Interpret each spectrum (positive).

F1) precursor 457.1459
139.0393 (3), 149.0599 (8, C9H9O2+), 177.0546 (15, C10H9O3+), 191.0699 (9, C11H11O3+), 198.0287 (3), 199.0364 (50, C10H8NaO3+), 202.0606 (4), 203.0672 (7, C10H12NaO3+), 209.0810 (3), 213.0518 (8, C11H10NaO3+), 231.0625 (100, C11H12NaO4+), 248.0657 (5), 249.0739 (4), 389.0995 (3), 395.1094 (4), 407.1107 (3), 439.1405 (6), 457.1447 (23, C22H26NaO9+ precursor)
Interpretation: Tentative composition C22H26NaO9+. Another ion of the same compound would help confirm this. Observed at 3.5 min.

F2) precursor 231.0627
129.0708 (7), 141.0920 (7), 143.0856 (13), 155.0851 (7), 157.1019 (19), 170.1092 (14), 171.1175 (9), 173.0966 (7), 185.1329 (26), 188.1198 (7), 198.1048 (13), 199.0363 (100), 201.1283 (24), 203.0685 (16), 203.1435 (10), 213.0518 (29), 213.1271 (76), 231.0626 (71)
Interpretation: Likely formula C11H12O4 ([M+Na]+, ion C11H12NaO4+). Observed at 3.6 min.

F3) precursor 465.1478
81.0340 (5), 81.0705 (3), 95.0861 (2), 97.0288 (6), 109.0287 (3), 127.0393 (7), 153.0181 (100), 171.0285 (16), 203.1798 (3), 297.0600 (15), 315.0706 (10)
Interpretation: Small ions: 127.0393 C6H7O3+, 97.0288 C5H5O2+, 81.0340 C5H5O+. No formula scored well. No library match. Observed at 3.6 min.

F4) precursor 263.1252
105.0702 (11, C8H9+), 133.0648 (25, C9H9O+), 137.0596 (36, C8H9O2+), 165.0913 (9, C10H13O2+ (loss of C3H7NaO2)), 171.0815 (4, C12H11O+ (loss of CH9NaO3)), 187.1128 (6, C13H15O+ (loss of H5NaO3)), 199.0361 (12), 203.1071 (6, C13H15O2+ (loss of H5NaO2)), 216.9929 (5), 231.0629 (24), 237.9063 (4), 245.0788 (5), 245.1159 (37, C13H18NaO3+ (loss of H2O)), 263.1255 (100, C13H20NaO4+ precursor)
Interpretation: Tentative composition C13H20NaO4+. Observed at 3.6 min.

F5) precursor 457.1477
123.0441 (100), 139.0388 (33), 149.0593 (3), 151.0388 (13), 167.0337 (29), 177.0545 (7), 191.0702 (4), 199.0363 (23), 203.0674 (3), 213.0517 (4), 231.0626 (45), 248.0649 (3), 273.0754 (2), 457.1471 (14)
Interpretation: Small ions: 139.0388 C7H7O3+, 123.0441 C7H7O2+. Tentative formulas, best first: C23H22N4NaO5+ 0.10. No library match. Observed at 3.6 min.

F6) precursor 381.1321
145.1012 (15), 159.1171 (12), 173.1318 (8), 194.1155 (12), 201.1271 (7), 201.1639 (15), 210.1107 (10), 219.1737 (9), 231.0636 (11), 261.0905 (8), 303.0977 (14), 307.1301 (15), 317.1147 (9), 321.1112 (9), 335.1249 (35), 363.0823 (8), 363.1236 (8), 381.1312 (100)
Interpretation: Neutral losses: H2O to 363.1236, C2H4O2 to 321.1112. Small ions: 159.1171 C12H15+, 145.1012 C11H13+. No formula scored well. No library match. Observed at 3.6 min.

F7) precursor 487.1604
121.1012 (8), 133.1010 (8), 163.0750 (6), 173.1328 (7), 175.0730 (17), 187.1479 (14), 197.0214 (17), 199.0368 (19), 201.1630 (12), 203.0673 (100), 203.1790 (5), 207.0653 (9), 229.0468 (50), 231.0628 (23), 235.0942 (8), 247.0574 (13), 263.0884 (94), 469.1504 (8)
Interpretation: Small ions: 173.1328 C13H17+, 133.1010 C10H13+, 121.1012 C9H13+. No formula scored well. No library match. Observed at 3.6 min.

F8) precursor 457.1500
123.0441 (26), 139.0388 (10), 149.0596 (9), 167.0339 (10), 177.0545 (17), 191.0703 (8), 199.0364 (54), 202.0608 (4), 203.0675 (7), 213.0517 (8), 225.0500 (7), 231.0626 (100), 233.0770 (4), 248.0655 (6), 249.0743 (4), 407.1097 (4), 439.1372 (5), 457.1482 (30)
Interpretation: Small ions: 139.0388 C7H7O3+, 123.0441 C7H7O2+. No formula scored well. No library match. Observed at 3.7 min.

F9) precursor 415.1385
147.0439 (20, C9H7O2+), 159.0438 (15, C10H7O2+), 175.0389 (23, C10H7O3+), 189.0545 (100, C11H9O3+), 190.0621 (28, C11H10O3+•), 191.0702 (52, C11H11O3+), 191.0887 (9), 207.0647 (43, C11H11O4+), 227.0587 (22), 245.0690 (50), 263.0786 (11), 277.0860 (18, C18H13O3+), 305.0804 (19, C19H13O4+), 333.0773 (12, C20H13O5+ (loss of C2H10O3)), 337.1060 (11), 347.0920 (9, C21H15O5+ (loss of CH8O3)), 365.1012 (13), 383.1127 (27, C21H19O7+ (loss of CH4O))
Interpretation: Tentative composition C22H23O8+. Another ion of the same compound would help confirm this. Observed at 3.7 min.

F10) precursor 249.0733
81.0704 (16, C6H9+), 84.9603 (6), 105.0338 (56, C7H5O+), 157.1013 (6), 185.1325 (7), 189.1277 (7), 199.0364 (63), 201.1276 (15), 203.0292 (13), 203.0676 (14, C10H12NaO3+ (loss of CH2O2)), 203.1437 (8), 208.0348 (46, C8H9NaO5+•), 213.0527 (15), 213.1271 (11), 226.0452 (61), 231.0627 (100, C11H12NaO4+ (loss of H2O)), 231.1373 (6), 249.0736 (26, C11H14NaO5+ precursor)
Interpretation: Tentative composition C11H14NaO5+. Observed at 3.7 min.

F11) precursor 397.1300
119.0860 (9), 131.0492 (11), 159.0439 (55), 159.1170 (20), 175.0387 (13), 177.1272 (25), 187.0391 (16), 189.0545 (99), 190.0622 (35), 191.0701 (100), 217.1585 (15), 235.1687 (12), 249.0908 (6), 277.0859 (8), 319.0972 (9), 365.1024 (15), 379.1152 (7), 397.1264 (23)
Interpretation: Small ions: 159.1170 C12H15+, 119.0860 C9H11+. Tentative formulas, best first: C22H22ClN2O3+ 0.11. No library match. Observed at 3.7 min.

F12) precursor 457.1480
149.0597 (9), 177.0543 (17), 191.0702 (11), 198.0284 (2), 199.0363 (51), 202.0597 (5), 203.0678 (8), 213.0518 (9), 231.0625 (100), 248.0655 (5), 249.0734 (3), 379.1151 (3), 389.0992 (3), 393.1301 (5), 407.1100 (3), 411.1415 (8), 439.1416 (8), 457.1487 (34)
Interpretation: Tentative formulas, best first: C22H26NaO9+ 0.12. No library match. Observed at 3.7 min.

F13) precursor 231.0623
119.0854 (2), 143.0853 (4), 145.1012 (3), 157.1008 (7), 159.1166 (3), 170.1088 (4), 171.1164 (2), 185.1323 (12), 187.1112 (4), 199.0364 (100, C10H8NaO3+ (loss of CH4O)), 200.1194 (3), 201.1274 (5), 203.0677 (15, C10H12NaO3+ (loss of CO)), 203.1432 (2), 213.0520 (38, C11H10NaO3+ (loss of H2O)), 213.1272 (14), 231.0626 (65, C11H12NaO4+ precursor)
Interpretation: Likely formula C11H12O4 ([M+Na]+, ion C11H12NaO4+). This scan alone may not settle the call. Observed at 3.7 min.

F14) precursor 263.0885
199.0363 (60), 203.0676 (8, C10H12NaO3+ (loss of C2H4O2)), 213.0519 (13), 231.0625 (100, C11H12NaO4+ (loss of CH4O)), 245.0779 (2), 263.0885 (4, C12H16NaO5+ precursor)
Interpretation: Tentative composition C12H16NaO5+. May be an in-source fragment. Observed at 3.8 min.

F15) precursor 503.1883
199.0364 (26, C10H8NaO3+), 203.0677 (3), 213.0520 (5, C11H10NaO3+), 231.0625 (100, C11H12NaO4+), 263.0887 (11, C12H16NaO5+)
Interpretation: Tentative composition C24H32NaO10+. Observed at 3.8 min.

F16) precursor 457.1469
149.0597 (6, C9H9O2+), 177.0545 (12, C10H9O3+), 191.0699 (6, C11H11O3+), 198.0277 (3), 199.0365 (46, C10H8NaO3+), 202.0597 (3), 203.0674 (5, C10H12NaO3+), 213.0521 (7, C11H10NaO3+), 231.0625 (100, C11H12NaO4+), 248.0660 (4), 249.0727 (2), 393.1304 (3), 439.1402 (4), 457.1468 (22, C22H26NaO9+ precursor)
Interpretation: Likely formula C22H26O9 ([M+Na]+, ion C22H26NaO9+). This scan alone may not settle the call. Observed at 3.8 min.
Candidates for C22H26O9 [M+Na]+, with the chance of each: COc1cc(C(=O)C(CO)Oc2c(OC)cc(C=CCO)cc2OC)cc(OC)c1O (in silico): 0.10 | COc1cc(C(O)C(CO)Oc2c(OC)cc(C=CCO)cc2OC)cc2c1OCO2 (in silico): 0.04 | something else: 0.86

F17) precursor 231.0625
83.0497 (3), 143.0852 (3), 157.1008 (4), 169.0997 (2), 185.1323 (7), 199.0364 (100, C10H8NaO3+ (loss of CH4O)), 203.0502 (4), 203.0671 (17), 213.0521 (34, C11H10NaO3+ (loss of H2O)), 213.1274 (10), 231.0627 (60, C11H12NaO4+ precursor)
Interpretation: Tentative composition C11H12NaO4+. Observed at 3.8 min.

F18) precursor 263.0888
199.0364 (58), 203.0676 (9, C10H12NaO3+ (loss of C2H4O2)), 213.0520 (13), 231.0626 (100, C11H12NaO4+ (loss of CH4O)), 245.0784 (5, C12H14NaO4+ (loss of H2O)), 263.0886 (9, C12H16NaO5+ precursor)
Interpretation: Likely formula C12H16O5 ([M+Na]+, ion C12H16NaO5+). This scan alone may not settle the call. Observed at 3.9 min.

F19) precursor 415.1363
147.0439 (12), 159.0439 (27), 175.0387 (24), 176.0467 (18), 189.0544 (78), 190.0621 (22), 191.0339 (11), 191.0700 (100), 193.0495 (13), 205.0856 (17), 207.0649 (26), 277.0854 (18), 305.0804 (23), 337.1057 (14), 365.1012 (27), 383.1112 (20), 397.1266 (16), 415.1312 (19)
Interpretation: Neutral losses: H2O to 397.1266, CH4O to 383.1112. Tentative formulas, best first: C20H24NaO8+ 0.64. The first would be C20H24O8 as [M+Na]+. Assuming C20H24NaO8+: fragments: 397.1266 C20H22NaO7+, 383.1112 C19H20NaO7+, 337.1057 C18H18NaO5+, 305.0804 C19H13O4+, 277.0854 C18H13O3+, 207.0649 C11H11O4+, 205.0856 C12H13O3+, 193.0495 C10H9O4+, 191.0700 C11H11O3+, 191.0339 C10H7O4+, 189.0544 C11H9O3+, 175.0387 C10H7O3+, 159.0439 C10H7O2+, 147.0439 C9H7O2+. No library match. Observed at 3.9 min.

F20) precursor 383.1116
107.0496 (4, C7H7O+), 119.0493 (3), 147.0439 (10, C9H7O2+), 148.0519 (9), 159.0438 (10, C10H7O2+), 175.0389 (35, C10H7O3+), 176.0467 (100, C10H8O3+•), 189.0545 (5, C11H9O3+), 190.0624 (16, C11H10O3+•), 191.0702 (21, C11H11O3+), 207.0647 (4), 221.0959 (3), 249.0909 (6, C17H13O2+), 277.0856 (11, C18H13O3+), 305.0804 (41, C19H13O4+ (loss of C2H6O3)), 333.0756 (13, C20H13O5+ (loss of CH6O2)), 351.0852 (4), 365.0995 (7)
Interpretation: Likely formula C21H18O7 ([M+H]+, ion C21H19O7+). Observed at 3.9 min.

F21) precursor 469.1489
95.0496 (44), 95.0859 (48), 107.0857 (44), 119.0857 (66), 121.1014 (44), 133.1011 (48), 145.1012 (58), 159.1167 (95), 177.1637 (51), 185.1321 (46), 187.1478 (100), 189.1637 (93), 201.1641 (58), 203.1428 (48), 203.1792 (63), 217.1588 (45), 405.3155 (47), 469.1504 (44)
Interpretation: Tentative formulas, best first: C25H25O9+ 0.88. Assuming C25H25O9+: peaks explained: 203.1428 C14H19O+, 187.1478 C14H19+, 185.1321 C14H17+, 159.1167 C12H15+, 145.1012 C11H13+, 133.1011 C10H13+, 121.1014 C9H13+, 119.0857 C9H11+, 107.0857 C8H11+, 95.0859 C7H11+, 95.0496 C6H7O+. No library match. Observed at 3.9 min.

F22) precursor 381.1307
173.0571 (3, C9H10NaO2+), 189.0550 (1), 191.0701 (1), 199.0366 (5, C10H8NaO3+), 201.0524 (1), 202.0601 (1), 203.0676 (4, C10H12NaO3+), 213.0525 (1), 231.0624 (12, C11H12NaO4+), 303.0659 (1), 303.0992 (3, C18H16NaO3+ (loss of C2H6O3)), 307.1295 (5), 317.1135 (1), 331.0946 (1), 335.1249 (25, C19H20NaO4+ (loss of CH2O2)), 345.1095 (7), 363.1200 (29, C20H20NaO5+ (loss of H2O)), 381.1303 (100, C20H22NaO6+ precursor)
Interpretation: Tentative composition C20H22NaO6+. Observed at 3.9 min.

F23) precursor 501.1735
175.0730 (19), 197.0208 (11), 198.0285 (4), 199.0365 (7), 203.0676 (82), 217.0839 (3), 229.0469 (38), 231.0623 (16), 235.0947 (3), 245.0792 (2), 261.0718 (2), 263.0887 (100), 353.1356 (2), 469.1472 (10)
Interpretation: Tentative formulas, best first: C24H30NaO10+ 0.15. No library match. Observed at 3.9 min.

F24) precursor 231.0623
85.0291 (7, C4H5O2+), 135.0803 (4), 145.1011 (8), 151.9520 (4), 157.1017 (8), 161.0964 (5), 171.1171 (5), 171.9829 (4), 185.1330 (15), 188.0829 (5), 190.0866 (9), 199.0363 (100, C10H8NaO3+ (loss of CH4O)), 201.1282 (6), 203.0682 (16, C10H12NaO3+ (loss of CO)), 203.1061 (4), 213.0520 (37, C11H10NaO3+ (loss of H2O)), 213.1273 (17), 231.0626 (66, C11H12NaO4+ precursor)
Interpretation: Likely formula C11H12O4 ([M+Na]+, ion C11H12NaO4+). This scan alone may not settle the call. Observed at 3.9 min.

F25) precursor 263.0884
199.0364 (62), 203.0676 (10, C10H12NaO3+ (loss of C2H4O2)), 213.0519 (11), 231.0625 (100, C11H12NaO4+ (loss of CH4O)), 245.0782 (5, C12H14NaO4+ (loss of H2O)), 263.0886 (10, C12H16NaO5+ precursor)
Interpretation: Tentative composition C12H16NaO5+. May be an in-source fragment. Observed at 4.0 min.

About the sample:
Organism: Stachytarpheta cayennensis
Instrument: Q Exactive
This injection: extract: methanol-water (4:1); material: plant; method: C18 reverse phase, positive mode, Q Exactive; latitude and longitude as deposited: 21.59 N, 157.96 W
Title: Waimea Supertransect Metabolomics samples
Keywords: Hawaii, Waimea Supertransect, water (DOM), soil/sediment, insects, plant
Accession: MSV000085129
